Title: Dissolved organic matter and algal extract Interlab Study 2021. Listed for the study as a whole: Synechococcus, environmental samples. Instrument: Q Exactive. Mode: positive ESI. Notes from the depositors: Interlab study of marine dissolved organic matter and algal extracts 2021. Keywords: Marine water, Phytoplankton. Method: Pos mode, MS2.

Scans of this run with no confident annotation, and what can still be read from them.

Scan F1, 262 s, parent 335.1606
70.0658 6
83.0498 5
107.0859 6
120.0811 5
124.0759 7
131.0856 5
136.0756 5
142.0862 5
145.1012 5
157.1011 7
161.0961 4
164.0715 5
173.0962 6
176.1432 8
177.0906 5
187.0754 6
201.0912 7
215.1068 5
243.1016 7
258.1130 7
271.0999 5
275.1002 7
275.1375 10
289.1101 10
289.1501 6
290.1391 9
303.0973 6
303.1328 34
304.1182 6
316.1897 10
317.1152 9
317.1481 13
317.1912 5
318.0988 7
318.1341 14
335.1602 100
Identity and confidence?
Best ion formula, uncertain: C17H23N2O5+. (p = 0.51).
Fragment ions: 70.0658 C4H8N+; 83.0498 C5H7O+; 107.0859 C8H11+; 120.0811 C8H10N+; 124.0759 C7H10NO+; 131.0856 C10H11+; 136.0756 C8H10NO+ (C9H13NO4 lost); 142.0862 C7H12NO2+ (C10H11NO3 lost); 145.1012 C11H13+ (C6H10N2O5 lost); 157.1011 C12H13+ (C5H10N2O5 lost); 161.0961 C11H13O+ (C6H10N2O4 lost); 164.0715 C9H10NO2+ (C8H13NO3 lost); 173.0962 C12H13O+ (C5H10N2O4 lost); 176.1432 C12H18N+ (C5H5NO5 lost); 177.0906 C11H13O2+ (C6H10N2O3 lost); 187.0754 C12H11O2+ (C5H12N2O3 lost); 201.0912 C13H13O2+ (C4H10N2O3 lost); 215.1068 C14H15O2+ (C3H8N2O3 lost); 243.1016 C15H15O3+ (C2H8N2O2 lost); 258.1130 C15H16NO3+ (C2H7NO2 lost); 290.1391 C16H20NO4+ (CH3NO lost); 304.1182 C16H18NO5+ (CH5N lost); 318.1341 C17H20NO5+ (NH3 lost); 335.1602 precursor

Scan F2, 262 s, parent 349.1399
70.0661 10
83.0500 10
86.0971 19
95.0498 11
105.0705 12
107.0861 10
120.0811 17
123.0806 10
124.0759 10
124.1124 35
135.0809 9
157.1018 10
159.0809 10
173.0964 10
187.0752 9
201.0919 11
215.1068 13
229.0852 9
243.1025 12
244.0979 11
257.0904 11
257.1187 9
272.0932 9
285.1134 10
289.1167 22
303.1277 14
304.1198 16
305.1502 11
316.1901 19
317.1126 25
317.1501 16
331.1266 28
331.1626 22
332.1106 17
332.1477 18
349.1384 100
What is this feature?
Best ion formula, uncertain: C17H21N2O6+. (p = 0.54).
Fragment ions: 70.0661 C4H8N+; 83.0500 C5H7O+; 86.0971 C5H12N+; 95.0498 C6H7O+; 105.0705 C8H9+; 107.0861 C8H11+; 120.0811 C8H10N+; 124.0759 C7H10NO+; 124.1124 C8H14N+; 135.0809 C9H11O+; 157.1018 C12H13+ (C5H8N2O6 lost); 159.0809 C11H11O+ (C6H10N2O5 lost); 173.0964 C12H13O+ (C5H8N2O5 lost); 187.0752 C12H11O2+ (C5H10N2O4 lost); 201.0919 C13H13O2+ (C4H8N2O4 lost); 215.1068 C14H15O2+ (C3H6N2O4 lost); 243.1025 C15H15O3+ (C2H6N2O3 lost); 244.0979 C14H14NO3+ (C3H7NO3 lost); 257.0904 C11H15NO6+•; 257.1187 C16H17O3+ (CH4N2O3 lost); 272.0932 C15H14NO4+ (C2H7NO2 lost); 304.1198 C16H18NO5+ (CH3NO lost); 305.1502 C16H21N2O4+ (CO2 lost); 349.1384 precursor

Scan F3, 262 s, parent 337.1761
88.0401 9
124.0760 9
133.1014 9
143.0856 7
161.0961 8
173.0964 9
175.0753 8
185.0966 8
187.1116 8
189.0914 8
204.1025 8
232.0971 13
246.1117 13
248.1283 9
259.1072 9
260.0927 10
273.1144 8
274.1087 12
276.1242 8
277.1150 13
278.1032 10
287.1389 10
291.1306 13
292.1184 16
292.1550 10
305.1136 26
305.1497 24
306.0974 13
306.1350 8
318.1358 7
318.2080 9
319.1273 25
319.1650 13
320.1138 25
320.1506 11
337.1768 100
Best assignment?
Best ion formula, uncertain: C17H25N2O5+. (p = 0.72).
Fragment ions: 88.0401 C3H6NO2+; 124.0760 C7H10NO+; 143.0856 C11H11+ (C6H14N2O5 lost); 161.0961 C11H13O+ (C6H12N2O4 lost); 173.0964 C12H13O+ (C5H12N2O4 lost); 175.0753 C11H11O2+ (C6H14N2O3 lost); 185.0966 C13H13O+ (C4H12N2O4 lost); 187.1116 C13H15O+ (C4H10N2O4 lost); 189.0914 C12H13O2+ (C5H12N2O3 lost); 204.1025 C12H14NO2+ (C5H11NO3 lost); 232.0971 C13H14NO3+ (C4H11NO2 lost); 248.1283 C14H18NO3+ (C3H7NO2 lost); 260.0927 C14H14NO4+ (C3H11NO lost); 274.1087 C15H16NO4+ (C2H9NO lost); 276.1242 C15H18NO4+ (C2H7NO lost); 278.1032 C14H16NO5+ (C3H9N lost); 287.1389 C16H19N2O3+ (CH6O2 lost); 292.1184 C15H18NO5+ (C2H7N lost); 292.1550 C16H22NO4+ (CH3NO lost); 305.1497 C16H21N2O4+ (CH4O lost); 306.1350 C16H20NO5+ (CH5N lost); 319.1650 C17H23N2O4+ (H2O lost); 320.1506 C17H22NO5+ (NH3 lost); 337.1768 precursor

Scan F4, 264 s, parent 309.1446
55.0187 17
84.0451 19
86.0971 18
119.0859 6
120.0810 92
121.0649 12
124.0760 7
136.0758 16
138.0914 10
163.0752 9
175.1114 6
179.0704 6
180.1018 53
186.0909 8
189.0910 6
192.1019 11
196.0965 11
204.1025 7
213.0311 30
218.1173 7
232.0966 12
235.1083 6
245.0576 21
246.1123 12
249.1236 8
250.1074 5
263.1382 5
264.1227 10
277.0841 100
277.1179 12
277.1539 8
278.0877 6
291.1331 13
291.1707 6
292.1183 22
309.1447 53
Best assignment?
C15H21N2O5+; most likely C15H20N2O5 as [M+H]+. No structure assigned. Class: Carboxylic acids and derivatives. (p = 0.99).
Fragment ions: 55.0187 C3H3O+; 84.0451 C4H6NO+; 86.0971 C5H12N+; 119.0859 C9H11+ (C6H10N2O5 lost); 120.0810 C8H10N+ (C7H11NO5 lost); 121.0649 C8H9O+ (C7H12N2O4 lost); 124.0760 C7H10NO+ (C8H11NO4 lost); 136.0758 C8H10NO+ (C7H11NO4 lost); 138.0914 C8H12NO+ (C7H9NO4 lost); 163.0752 C10H11O2+ (C5H10N2O3 lost); 175.1114 C12H15O+ (C3H6N2O4 lost); 179.0704 C10H11O3+ (C5H10N2O2 lost); 180.1018 C10H14NO2+ (C5H7NO3 lost); 189.0910 C12H13O2+ (C3H8N2O3 lost); 192.1019 C11H14NO2+ (C4H7NO3 lost); 196.0965 C10H14NO3+ (C5H7NO2 lost); 204.1025 C12H14NO2+ (C3H7NO3 lost); 218.1173 C13H16NO2+ (C2H5NO3 lost); 235.1083 C12H15N2O3+ (C3H6O2 lost); 246.1123 C14H16NO3+ (CH5NO2 lost); 249.1236 C13H17N2O3+ (C2H4O2 lost); 250.1074 C13H16NO4+ (C2H5NO lost); 292.1183 C15H18NO5+ (NH3 lost); 309.1447 precursor

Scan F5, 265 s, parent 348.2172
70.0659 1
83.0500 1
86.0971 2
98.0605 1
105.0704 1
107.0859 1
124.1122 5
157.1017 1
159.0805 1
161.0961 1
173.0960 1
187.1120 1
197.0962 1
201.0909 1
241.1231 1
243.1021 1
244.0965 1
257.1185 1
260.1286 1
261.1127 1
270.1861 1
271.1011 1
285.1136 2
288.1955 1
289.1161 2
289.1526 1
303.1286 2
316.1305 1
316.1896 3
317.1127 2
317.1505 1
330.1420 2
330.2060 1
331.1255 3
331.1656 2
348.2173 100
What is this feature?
Best ion formula, uncertain: C20H30NO4+.

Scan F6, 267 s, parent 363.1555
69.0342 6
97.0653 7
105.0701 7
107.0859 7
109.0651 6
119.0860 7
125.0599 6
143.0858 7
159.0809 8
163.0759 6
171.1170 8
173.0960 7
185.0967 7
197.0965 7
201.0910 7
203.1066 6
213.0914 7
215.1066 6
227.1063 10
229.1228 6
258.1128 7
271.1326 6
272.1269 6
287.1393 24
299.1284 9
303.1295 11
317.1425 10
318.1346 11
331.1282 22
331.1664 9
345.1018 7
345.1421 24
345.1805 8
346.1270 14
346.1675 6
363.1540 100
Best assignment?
Precursor loses CH3NO to 318.1346. Low-mass fragments fit 171.1170 C13H15+, 143.0858 C11H11+, 125.0599 C7H9O2+, 119.0860 C9H11+, 109.0651 C7H9O+, 107.0859 C8H11+, 105.0701 C8H9+, 97.0653 C6H9O+, 69.0342 C4H5O+.

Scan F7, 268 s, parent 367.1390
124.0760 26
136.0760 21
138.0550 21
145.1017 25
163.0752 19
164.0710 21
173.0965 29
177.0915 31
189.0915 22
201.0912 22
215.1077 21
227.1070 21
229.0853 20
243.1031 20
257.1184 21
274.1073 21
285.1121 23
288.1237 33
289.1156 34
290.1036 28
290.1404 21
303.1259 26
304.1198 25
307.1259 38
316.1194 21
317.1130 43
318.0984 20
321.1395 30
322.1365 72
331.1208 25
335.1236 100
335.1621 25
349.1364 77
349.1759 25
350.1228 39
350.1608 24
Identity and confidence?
Low-mass fragments fit 145.1017 C11H13+, 136.0760 C8H10NO+, 124.0760 C7H10NO+.

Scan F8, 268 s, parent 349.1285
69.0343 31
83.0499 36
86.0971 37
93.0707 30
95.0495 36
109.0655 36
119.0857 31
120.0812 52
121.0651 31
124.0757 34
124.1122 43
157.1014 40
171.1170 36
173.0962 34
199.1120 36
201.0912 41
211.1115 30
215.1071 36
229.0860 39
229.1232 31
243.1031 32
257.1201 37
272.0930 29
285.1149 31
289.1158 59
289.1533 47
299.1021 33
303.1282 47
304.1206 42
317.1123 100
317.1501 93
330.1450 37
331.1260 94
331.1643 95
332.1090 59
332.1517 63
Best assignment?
Likely metal adduct ion. (p = 0.52)

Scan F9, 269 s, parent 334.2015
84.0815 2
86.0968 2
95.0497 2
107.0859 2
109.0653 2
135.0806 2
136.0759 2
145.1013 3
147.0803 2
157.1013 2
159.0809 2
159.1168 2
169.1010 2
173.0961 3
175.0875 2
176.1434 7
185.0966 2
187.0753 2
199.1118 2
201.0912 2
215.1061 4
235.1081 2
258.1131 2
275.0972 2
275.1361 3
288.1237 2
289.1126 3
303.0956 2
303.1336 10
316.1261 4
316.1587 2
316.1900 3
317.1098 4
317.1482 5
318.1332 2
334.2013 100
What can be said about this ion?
Best ion formula, uncertain: C19H28NO4+. (p = 0.87).
Fragment ions: 84.0815 C5H10N+; 86.0968 C5H12N+; 95.0497 C6H7O+; 107.0859 C8H11+; 109.0653 C7H9O+; 135.0806 C9H11O+ (C10H17NO3 lost); 136.0759 C8H10NO+ (C11H18O3 lost); 145.1013 C11H13+ (C8H15NO4 lost); 147.0803 C10H11O+ (C9H17NO3 lost); 157.1013 C12H13+ (C7H15NO4 lost); 159.0809 C11H11O+ (C8H17NO3 lost); 159.1168 C12H15+ (C7H13NO4 lost); 169.1010 C13H13+ (C6H15NO4 lost); 173.0961 C12H13O+ (C7H15NO3 lost); 176.1434 C12H18N+ (C7H10O4 lost); 185.0966 C13H13O+ (C6H15NO3 lost); 187.0753 C12H11O2+ (C7H17NO2 lost); 199.1118 C14H15O+ (C5H13NO3 lost); 201.0912 C13H13O2+ (C6H15NO2 lost); 334.2013 precursor

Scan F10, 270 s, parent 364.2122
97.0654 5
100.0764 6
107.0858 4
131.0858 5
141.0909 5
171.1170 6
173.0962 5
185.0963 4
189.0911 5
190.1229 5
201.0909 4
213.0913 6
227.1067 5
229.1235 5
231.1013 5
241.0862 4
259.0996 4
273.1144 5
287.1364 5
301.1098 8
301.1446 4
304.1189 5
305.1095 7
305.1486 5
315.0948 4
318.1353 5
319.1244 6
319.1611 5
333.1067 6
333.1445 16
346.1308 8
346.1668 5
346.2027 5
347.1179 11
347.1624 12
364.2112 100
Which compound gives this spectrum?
Composition C20H30NO5+; not identified further.

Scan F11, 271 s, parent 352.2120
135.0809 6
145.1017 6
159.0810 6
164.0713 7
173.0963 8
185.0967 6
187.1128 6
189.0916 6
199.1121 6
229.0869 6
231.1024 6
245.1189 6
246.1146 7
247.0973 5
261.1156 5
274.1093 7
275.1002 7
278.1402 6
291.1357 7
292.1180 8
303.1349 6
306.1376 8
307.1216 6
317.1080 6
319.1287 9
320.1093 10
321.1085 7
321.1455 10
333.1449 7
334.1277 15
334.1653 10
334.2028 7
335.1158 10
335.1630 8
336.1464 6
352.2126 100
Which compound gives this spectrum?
Best ion formula, uncertain: C19H30NO5+.

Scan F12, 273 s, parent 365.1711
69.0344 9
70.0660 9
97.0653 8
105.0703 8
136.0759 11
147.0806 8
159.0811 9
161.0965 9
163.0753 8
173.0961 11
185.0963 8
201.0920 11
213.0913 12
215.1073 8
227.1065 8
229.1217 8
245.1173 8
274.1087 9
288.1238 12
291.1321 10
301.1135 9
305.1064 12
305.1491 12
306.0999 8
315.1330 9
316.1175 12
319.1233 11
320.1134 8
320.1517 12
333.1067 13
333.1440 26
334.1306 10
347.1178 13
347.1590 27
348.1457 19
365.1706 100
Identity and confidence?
Best ion formula, uncertain: C18H25N2O6+. (p = 0.54).
Fragment ions: 69.0344 C4H5O+; 70.0660 C4H8N+; 97.0653 C6H9O+; 105.0703 C8H9+; 136.0759 C8H10NO+; 147.0806 C10H11O+; 159.0811 C11H11O+; 161.0965 C11H13O+; 163.0753 C10H11O2+; 173.0961 C12H13O+ (C6H12N2O5 lost); 185.0963 C13H13O+ (C5H12N2O5 lost); 201.0920 C13H13O2+ (C5H12N2O4 lost); 213.0913 C14H13O2+ (C4H12N2O4 lost); 215.1073 C14H15O2+ (C4H10N2O4 lost); 227.1065 C15H15O2+ (C3H10N2O4 lost); 245.1173 C15H17O3+ (C3H8N2O3 lost); 274.1087 C15H16NO4+ (C3H9NO2 lost); 288.1238 C16H18NO4+ (C2H7NO2 lost); 320.1134 C16H18NO6+ (C2H7N lost); 320.1517 C17H22NO5+ (CH3NO lost); 334.1306 C17H20NO6+ (CH5N lost); 348.1457 C18H22NO6+ (NH3 lost); 365.1706 precursor

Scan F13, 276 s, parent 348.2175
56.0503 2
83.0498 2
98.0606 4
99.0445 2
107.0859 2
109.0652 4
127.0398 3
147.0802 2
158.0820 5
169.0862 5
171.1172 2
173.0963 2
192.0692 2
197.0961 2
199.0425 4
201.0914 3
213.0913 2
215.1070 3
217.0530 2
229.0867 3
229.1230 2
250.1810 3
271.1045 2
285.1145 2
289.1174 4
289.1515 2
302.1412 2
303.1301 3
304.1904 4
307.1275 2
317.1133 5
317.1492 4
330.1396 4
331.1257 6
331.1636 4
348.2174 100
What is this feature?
Composition C20H30NO4+; not identified further.

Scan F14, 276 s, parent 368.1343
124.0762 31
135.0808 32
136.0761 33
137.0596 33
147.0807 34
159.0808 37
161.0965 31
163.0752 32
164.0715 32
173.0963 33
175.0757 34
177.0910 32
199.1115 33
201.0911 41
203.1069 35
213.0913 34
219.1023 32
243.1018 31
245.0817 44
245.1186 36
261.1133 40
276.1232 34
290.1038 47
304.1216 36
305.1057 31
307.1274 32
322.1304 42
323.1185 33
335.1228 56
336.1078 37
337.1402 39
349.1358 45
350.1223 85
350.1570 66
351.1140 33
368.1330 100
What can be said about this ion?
Best ion formula, uncertain: C17H22NO8+. This scan alone may not settle the call. (p = 0.76).
Fragment ions: 135.0808 C9H11O+; 137.0596 C8H9O2+; 147.0807 C10H11O+; 159.0808 C11H11O+; 161.0965 C11H13O+; 163.0752 C10H11O2+; 164.0715 C9H10NO2+; 173.0963 C12H13O+ (C5H9NO7 lost); 175.0757 C11H11O2+ (C6H11NO6 lost); 177.0910 C11H13O2+ (C6H9NO6 lost); 199.1115 C14H15O+ (C3H7NO7 lost); 201.0911 C13H13O2+ (C4H9NO6 lost); 203.1069 C13H15O2+ (C4H7NO6 lost); 213.0913 C14H13O2+ (C3H9NO6 lost); 219.1023 C13H15O3+ (C4H7NO5 lost); 243.1018 C15H15O3+ (C2H7NO5 lost); 245.0817 C14H13O4+ (C3H9NO4 lost); 245.1186 C15H17O3+ (C2H5NO5 lost); 261.1133 C15H17O4+ (C2H5NO4 lost); 276.1232 C15H18NO4+ (C2H4O4 lost); 290.1038 C15H16NO5+ (C2H6O3 lost); 322.1304 C16H20NO6+ (CH2O2 lost); 336.1078 C16H18NO7+ (CH4O lost); 368.1330 precursor

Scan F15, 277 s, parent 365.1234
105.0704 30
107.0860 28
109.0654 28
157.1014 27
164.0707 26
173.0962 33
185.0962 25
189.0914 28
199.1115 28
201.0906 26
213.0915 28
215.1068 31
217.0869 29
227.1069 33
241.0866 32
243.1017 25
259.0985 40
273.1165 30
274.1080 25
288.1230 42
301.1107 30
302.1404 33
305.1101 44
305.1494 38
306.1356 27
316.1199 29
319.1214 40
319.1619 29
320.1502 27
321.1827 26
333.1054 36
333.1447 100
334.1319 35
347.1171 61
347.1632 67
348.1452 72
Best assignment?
Composition C18H21O8+; not identified further. This scan alone may not settle the call.

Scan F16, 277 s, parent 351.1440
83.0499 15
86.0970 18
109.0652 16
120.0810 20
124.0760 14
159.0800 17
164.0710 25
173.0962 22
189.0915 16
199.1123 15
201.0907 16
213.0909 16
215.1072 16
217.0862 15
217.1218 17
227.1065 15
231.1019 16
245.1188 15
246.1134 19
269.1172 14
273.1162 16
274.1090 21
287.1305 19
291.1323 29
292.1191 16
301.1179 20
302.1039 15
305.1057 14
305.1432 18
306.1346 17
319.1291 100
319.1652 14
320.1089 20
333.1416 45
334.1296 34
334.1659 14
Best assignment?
Likely calcium adduct ion: CaC13H26N3O4Na+. (p = 0.56)
